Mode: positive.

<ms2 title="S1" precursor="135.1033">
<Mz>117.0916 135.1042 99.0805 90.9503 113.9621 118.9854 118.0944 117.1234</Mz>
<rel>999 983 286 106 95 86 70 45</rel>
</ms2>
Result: Precursor loses H2O to 117.0916. Candidate ion formulas, none certain: C6H15O3+ (score 0.48, explains 52%). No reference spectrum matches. Elutes at 50 s.

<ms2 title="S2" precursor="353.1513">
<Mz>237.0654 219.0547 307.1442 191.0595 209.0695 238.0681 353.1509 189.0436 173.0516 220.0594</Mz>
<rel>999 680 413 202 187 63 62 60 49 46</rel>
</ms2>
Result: Ion formula probably C20H21N2O4+. Elutes at 51 s.
Peaks:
  191.0595 = C13H7N2+
  209.0695 = C13H9N2O+
  237.0654 = C14H9N2O2+
  307.1442 = C19H19N2O2+
  353.1509 = C20H21N2O4+ (precursor)

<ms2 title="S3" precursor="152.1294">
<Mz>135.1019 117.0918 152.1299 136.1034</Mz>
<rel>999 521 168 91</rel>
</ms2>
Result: Likely formula C6H14O3 ([M+NH4]+, ion C6H18NO3+). A better scan would help confirm this. Elutes at 52 s.
Structure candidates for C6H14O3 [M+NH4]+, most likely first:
  25% 2-(2-Ethoxyethoxy)ethanol, CCOCCOCCO
  5% 1,1'-oxydi-2-propanol, CC(O)COCC(C)O
  4% 3-(3-hydroxypropoxy)propan-1-ol, OCCCOCCCO
  66% something else
Peaks:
  117.0918 = C6H13O2+
  135.1019 = C6H15O3+
  152.1299 = C6H18NO3+ (precursor)

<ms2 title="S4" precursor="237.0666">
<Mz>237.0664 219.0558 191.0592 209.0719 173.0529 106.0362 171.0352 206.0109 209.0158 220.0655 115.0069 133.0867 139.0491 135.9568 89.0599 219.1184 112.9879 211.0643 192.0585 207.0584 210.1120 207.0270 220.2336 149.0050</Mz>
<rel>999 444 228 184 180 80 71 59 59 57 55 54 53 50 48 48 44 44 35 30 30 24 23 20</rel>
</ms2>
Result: Ion formula C14H9N2O2+; adduct and structure open. A better scan would help confirm this. Elutes at 54 s.
Peaks:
  191.0592 = C13H7N2+
  209.0719 = C13H9N2O+
  237.0664 = C14H9N2O2+ (precursor)

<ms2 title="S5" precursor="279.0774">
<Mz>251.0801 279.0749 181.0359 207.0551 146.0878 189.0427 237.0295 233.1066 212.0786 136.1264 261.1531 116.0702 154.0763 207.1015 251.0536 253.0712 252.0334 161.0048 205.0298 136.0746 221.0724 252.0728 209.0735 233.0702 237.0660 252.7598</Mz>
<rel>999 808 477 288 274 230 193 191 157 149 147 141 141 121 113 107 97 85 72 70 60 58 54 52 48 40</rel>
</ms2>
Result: Ion formula probably C16H11N2O3+. A better scan would help confirm this. Elutes at 58 s.

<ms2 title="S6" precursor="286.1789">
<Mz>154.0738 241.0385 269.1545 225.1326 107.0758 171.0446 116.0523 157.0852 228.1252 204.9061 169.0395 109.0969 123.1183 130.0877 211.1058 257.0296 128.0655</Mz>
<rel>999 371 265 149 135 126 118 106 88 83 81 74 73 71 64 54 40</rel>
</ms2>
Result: Ion formula probably C18H24NO2+. A better scan would help confirm this. Some main peaks are unassigned, so the spectrum may be mixed. Elutes at 65 s.

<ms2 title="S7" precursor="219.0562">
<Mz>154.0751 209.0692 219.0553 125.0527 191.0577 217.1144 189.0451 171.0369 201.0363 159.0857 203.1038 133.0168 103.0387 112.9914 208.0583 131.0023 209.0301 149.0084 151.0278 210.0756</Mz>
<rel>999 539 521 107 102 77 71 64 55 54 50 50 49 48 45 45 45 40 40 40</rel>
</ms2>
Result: Probably not a sample metabolite as such: calcium adduct ion, CaC7H15O5+. A better scan would help confirm this. Elutes at 67 s.

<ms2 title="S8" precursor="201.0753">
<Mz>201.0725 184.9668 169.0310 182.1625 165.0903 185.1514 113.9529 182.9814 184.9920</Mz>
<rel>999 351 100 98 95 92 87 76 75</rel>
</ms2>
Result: Reads as inorganic or metal-containing ion. A better scan would help confirm this. Elutes at 68 s.

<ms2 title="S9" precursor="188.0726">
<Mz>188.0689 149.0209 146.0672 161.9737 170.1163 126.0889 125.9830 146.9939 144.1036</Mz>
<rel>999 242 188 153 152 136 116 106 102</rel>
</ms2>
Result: Ion formula probably C11H10NO2+. A better scan would help confirm this. Some main peaks are unassigned, so the spectrum may be mixed. Elutes at 70 s.

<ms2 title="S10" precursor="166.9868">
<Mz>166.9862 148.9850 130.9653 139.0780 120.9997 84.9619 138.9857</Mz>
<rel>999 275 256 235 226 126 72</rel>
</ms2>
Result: Reads as inorganic or metal-containing ion. A better scan would help confirm this. Elutes at 72 s.

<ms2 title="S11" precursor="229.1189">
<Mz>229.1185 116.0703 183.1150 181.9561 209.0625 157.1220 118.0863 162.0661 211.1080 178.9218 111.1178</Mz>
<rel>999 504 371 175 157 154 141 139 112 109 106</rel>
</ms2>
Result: Likely formula C10H16N2O4 ([M+H]+, ion C10H17N2O4+). Elutes at 73 s.
Structure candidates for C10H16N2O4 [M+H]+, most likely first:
  11% Hydroxyprolyl-Proline, O=C(O)C1CCCN1C(=O)C1CC(O)CN1
  5% Pyroglutamylvaline, CC(C)C(NC(=O)C1CCC(=O)N1)C(=O)O
  84% something else
Peaks:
  111.1178 = C8H15+
  116.0703 = C5H10NO2+
  118.0863 = C5H12NO2+
  157.1220 = C9H17O2+
  183.1150 = C9H15N2O2+
  211.1080 = C10H15N2O3+
  229.1185 = C10H17N2O4+ (precursor)

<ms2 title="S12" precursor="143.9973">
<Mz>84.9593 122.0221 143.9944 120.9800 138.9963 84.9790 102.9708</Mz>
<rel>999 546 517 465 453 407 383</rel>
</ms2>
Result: Reads as inorganic or metal-containing ion. A better scan would help confirm this. Elutes at 75 s.

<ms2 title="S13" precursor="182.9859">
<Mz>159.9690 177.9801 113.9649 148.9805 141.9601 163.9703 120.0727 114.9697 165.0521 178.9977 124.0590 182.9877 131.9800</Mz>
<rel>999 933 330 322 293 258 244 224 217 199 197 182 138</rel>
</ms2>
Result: Ion formula probably C9H4NaOS+. A better scan would help confirm this. Some main peaks are unassigned, so the spectrum may be mixed. Elutes at 78 s.

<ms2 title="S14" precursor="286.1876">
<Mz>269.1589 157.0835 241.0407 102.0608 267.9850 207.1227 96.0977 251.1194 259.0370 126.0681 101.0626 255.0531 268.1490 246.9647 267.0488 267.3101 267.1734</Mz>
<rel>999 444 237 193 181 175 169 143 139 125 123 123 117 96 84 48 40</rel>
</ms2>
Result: Ion formula C11H28NO7+; adduct and structure open. A better scan would help confirm this. Elutes at 80 s.

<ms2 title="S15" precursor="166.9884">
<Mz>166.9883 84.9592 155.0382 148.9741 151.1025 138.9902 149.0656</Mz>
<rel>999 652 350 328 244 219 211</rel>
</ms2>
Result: Reads as inorganic or metal-containing ion. A better scan would help confirm this. Elutes at 80 s.

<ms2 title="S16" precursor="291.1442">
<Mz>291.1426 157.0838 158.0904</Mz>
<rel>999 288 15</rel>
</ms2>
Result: Likely formula C11H24O7 ([M+Na]+, ion C11H24NaO7+). This ion alone may not settle the call. Elutes at 83 s.
Peaks:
  157.0838 = C6H14NaO3+
  291.1426 = C11H24NaO7+ (precursor)

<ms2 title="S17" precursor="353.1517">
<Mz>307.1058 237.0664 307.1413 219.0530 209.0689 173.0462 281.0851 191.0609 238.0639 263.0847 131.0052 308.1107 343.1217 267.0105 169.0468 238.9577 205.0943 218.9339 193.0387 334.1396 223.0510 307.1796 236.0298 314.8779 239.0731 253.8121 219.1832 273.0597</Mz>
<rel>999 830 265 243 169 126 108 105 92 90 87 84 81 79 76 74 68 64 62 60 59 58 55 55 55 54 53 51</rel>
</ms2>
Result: Ion formula probably C20H21N2O4+. A better scan would help confirm this. Elutes at 85 s.
Peaks:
  191.0609 = C13H7N2+
  223.0510 = C13H7N2O2+
  237.0664 = C14H9N2O2+
  263.0847 = C16H11N2O2+
  307.1058 = C18H15N2O3+
  307.1413 = C19H19N2O2+

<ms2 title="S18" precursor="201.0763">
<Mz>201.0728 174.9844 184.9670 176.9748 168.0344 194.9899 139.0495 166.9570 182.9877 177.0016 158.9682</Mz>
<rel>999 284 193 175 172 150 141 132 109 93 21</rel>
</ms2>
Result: Reads as inorganic or metal-containing ion. A better scan would help confirm this. Elutes at 92 s.

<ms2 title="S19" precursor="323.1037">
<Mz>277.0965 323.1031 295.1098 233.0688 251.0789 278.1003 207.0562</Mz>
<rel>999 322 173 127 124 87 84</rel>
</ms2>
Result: Likely formula C18H14N2O4 ([M+H]+, ion C18H15N2O4+). A better scan would help confirm this. Elutes at 94 s.
Structure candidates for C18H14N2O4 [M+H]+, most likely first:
  12% CC(C(=O)O)N1C(=O)c2ccccc2N2C(=O)c3ccccc3C21 (in silico)
  88% something else
Peaks:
  207.0562 = C13H7N2O+
  251.0789 = C15H11N2O2+
  277.0965 = C17H13N2O2+
  295.1098 = C17H15N2O3+
  323.1031 = C18H15N2O4+ (precursor)

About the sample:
Source: Homo sapiens
Acquired on: maXis
Preparation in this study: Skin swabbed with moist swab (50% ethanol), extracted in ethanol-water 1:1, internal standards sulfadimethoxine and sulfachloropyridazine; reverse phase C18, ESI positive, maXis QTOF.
Extract: ethanol-water 1:1
Clinical group: healthy
Material: facial skin swab
Method: C18 reverse phase, ESI positive, maXis
Dataset: Shiseido skin samples
Accession: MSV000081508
